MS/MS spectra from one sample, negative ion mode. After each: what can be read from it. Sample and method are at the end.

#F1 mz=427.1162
s, above 50% of base peak: [229.0868 [C14H13O3-]]
m, 15-50%: [59.0138 [C2H3O2-]	71.0137 [C3H3O2-]	73.0295 [C3H5O2-]	174.0320 [C10H6O3-•]]
w, below 15%: [61.9885	83.0139 [C4H3O2-]	85.0294 [C4H5O2-]	89.0243 [C3H5O3-]	101.0242 [C4H5O3-]	113.0245 [C5H5O3-]	205.1230 [C13H17O2-]	206.0214	230.0896	252.0426	267.0660	311.0560]
Best ion formula, uncertain: C20H24ClO8-. CE 27.5.

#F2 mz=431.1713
s, above 50% of base peak: [59.0138 [C2H3O2-]]
w, below 15%: [201.0195	283.0612 [C16H11O5-]	311.0564]
Best ion formula, uncertain: C23H27O8-. CE 27.5.
Ranked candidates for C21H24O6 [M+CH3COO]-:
- 6',7'-Dihydroxybergamottin, CC(=CCOc1c2ccoc2cc2oc(=O)ccc12)CCC(O)C(C)(C)O, p=22%
- CC(=CCOc1c2occc2cc2ccc(=O)oc12)CCC(O)C(C)(C)O, p=4%
- other, p=74%

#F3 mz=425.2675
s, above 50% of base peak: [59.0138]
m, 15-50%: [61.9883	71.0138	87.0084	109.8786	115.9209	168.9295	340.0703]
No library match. Formula: undetermined. By mass alone: 71.0138 C3H3O2-, 59.0138 C2H3O2-. CE 27.5.

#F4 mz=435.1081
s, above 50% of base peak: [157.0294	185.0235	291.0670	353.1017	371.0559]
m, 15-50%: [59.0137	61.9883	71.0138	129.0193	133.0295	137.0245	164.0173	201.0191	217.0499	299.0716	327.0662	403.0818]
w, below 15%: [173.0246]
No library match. Tentative formulas, best first: C19H20ClN4O6- 0.21. Losses from the precursor: CH4O to 403.0818. By mass alone: 71.0138 C3H3O2-, 59.0137 C2H3O2-. CE 27.5.

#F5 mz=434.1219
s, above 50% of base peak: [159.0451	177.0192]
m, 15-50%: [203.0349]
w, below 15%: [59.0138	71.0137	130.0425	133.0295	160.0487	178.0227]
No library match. Formula: undetermined. By mass alone: 59.0138 C2H3O2-. CE 27.5.

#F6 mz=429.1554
s, above 50% of base peak: [59.0138 [C2H3O2-]]
w, below 15%: [71.0141 [C3H3O2-]	201.0199]
Best ion formula, uncertain: C23H25O8-. CE 27.5.

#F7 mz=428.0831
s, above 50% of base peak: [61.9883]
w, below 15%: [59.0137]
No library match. Tentative formulas, best first: C17H18NO12- 0.84. By mass alone: 59.0137 C2H3O2-. CE 27.5.

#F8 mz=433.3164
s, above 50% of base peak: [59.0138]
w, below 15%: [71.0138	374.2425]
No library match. Tentative formulas, best first: C23H45O7- 0.55. Under C23H45O7-: fragment formulas: 71.0138 C3H3O2-, 59.0138 C2H3O2-. CE 27.5.

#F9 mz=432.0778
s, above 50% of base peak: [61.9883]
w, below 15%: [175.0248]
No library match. Tentative formulas, best first: C16H18NO13- 0.66; C20H20NO6P2- 0.14. CE 27.5.

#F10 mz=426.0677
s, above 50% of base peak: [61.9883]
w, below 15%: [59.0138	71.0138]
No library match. Formula: undetermined. By mass alone: 71.0138 C3H3O2-, 59.0138 C2H3O2-. CE 27.5.

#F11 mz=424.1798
s, above 50% of base peak: [162.0230 [C5H8NO3S-]]
m, 15-50%: [84.0454 [C4H6NO-]	120.0125 [C3H6NO2S-]	125.0973 [C8H13O-]]
w, below 15%: [125.0432 [C7H9S-]	251.1474 [C15H23OS-]	380.1877]
Best ion formula, uncertain: C21H30NO6S-. CE 27.5.

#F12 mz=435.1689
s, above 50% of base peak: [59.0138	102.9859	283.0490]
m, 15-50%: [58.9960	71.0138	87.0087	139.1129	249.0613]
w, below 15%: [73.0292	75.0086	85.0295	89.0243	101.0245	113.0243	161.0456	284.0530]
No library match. Tentative formulas, best first: C19H31O9S- 0.10. By mass alone: 161.0456 C6H9O5-, 139.1129 C9H15O-, 113.0243 C5H5O3-, 101.0245 C4H5O3-, 89.0243 C3H5O3-, 87.0087 C3H3O3-, 85.0295 C4H5O2-, 73.0292 C3H5O2-, 71.0138 C3H3O2-, 59.0138 C2H3O2-. CE 27.5.

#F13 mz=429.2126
s, above 50% of base peak: [59.0138 [C2H3O2-]]
C21H33O9-; most likely C21H34O9 as [M-H]-. No structure assigned. CE 27.5.

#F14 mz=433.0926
s, above 50% of base peak: [157.0295	185.0244]
m, 15-50%: [129.0194 [C5H5O4-]	201.0195	217.0505 [C12H9O4-]	321.0767 [C19H13O5-]	386.0431	401.0663 [C23H13O7- loss of CH4O]]
w, below 15%: [96.9931 [C4HO3-]	147.0454 [C9H7O2-]	186.0275	191.0352 [C10H7O4-]	215.0355 [C12H7O4-]	247.0609 [C13H11O5-]	314.0588	341.0450	342.0522	369.0396]
Best ion formula, uncertain: C24H17O8-. CE 27.5.

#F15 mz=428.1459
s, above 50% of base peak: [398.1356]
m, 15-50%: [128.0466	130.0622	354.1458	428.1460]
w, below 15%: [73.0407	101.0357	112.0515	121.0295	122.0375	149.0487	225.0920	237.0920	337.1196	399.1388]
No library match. Tentative formulas, best first: C13H26N5O9S- 0.37; C21H22N3O7- 0.14. Losses from the precursor: CH2O to 398.1356, C2H2O3 to 354.1458. By mass alone: 112.0515 C4H6N3O-, 101.0357 C3H5N2O2-, 73.0407 C2H5N2O-. CE 27.5.

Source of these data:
Organism listed for the study: Ficus carica
Instrument: Q Exactive
Project: Reference metabolome of Ficus carica, several tissues, redundant spectra removed
